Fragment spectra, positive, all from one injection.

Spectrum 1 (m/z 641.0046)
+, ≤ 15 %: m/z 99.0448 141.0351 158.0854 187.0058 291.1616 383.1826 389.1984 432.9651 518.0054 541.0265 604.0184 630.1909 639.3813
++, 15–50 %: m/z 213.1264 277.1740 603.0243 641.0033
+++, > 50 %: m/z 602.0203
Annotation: Fragments with one fitting formula: 99.0448 C5H7O2+. RT = 3.9 min

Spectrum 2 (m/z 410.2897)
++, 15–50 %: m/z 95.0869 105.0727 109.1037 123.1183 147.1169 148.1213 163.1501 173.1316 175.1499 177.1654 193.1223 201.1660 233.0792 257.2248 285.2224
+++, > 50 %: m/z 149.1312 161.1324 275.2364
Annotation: Fragments with one fitting formula: 161.1324 C12H17+, 147.1169 C11H15+. RT = 5.2 min

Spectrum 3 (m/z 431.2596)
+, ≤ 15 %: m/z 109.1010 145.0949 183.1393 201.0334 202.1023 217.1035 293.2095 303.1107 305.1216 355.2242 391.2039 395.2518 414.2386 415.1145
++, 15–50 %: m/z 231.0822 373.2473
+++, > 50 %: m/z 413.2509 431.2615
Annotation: Mass differences fit H2O to 413.2509. Fragments with one fitting formula: 109.1010 C8H13+. RT = 3.9 min

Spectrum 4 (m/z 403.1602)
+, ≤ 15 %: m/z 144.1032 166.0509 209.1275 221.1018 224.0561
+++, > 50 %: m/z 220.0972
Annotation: Tentative formulas, best first: C19H23N4O6+ (score 0.48, explains 85%). Fragments with one fitting formula: 144.1032 C7H14NO2+. RT = 2.7 min

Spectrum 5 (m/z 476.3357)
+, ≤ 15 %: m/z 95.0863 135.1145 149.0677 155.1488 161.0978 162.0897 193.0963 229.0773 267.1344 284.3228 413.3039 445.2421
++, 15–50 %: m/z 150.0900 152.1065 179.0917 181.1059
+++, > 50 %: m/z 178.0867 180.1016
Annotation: Best ion formula, uncertain: C28H46NO5+. RT = 6.9 min.
Peak assignments: m/z 413.3039 C27H41O3+ (loss of CH5NO2); m/z 180.1016 C10H14NO2+; m/z 178.0867 C10H12NO2+; m/z 152.1065 C9H14NO+; m/z 95.0863 C7H11+

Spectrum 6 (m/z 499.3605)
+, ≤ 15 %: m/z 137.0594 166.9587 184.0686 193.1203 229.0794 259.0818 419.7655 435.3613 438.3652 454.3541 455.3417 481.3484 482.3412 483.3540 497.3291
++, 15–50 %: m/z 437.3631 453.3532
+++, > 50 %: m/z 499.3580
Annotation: No confident match or formula. RT = 5.3 min

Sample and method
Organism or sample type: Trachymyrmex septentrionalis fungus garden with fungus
MS platform: maXis
Study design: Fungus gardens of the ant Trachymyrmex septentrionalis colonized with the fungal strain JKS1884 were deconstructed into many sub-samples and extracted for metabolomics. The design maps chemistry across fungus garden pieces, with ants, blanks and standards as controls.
Material: fungus garden
Extract: dichloromethane-methanol 2:1
Strain: JKS1884
Method: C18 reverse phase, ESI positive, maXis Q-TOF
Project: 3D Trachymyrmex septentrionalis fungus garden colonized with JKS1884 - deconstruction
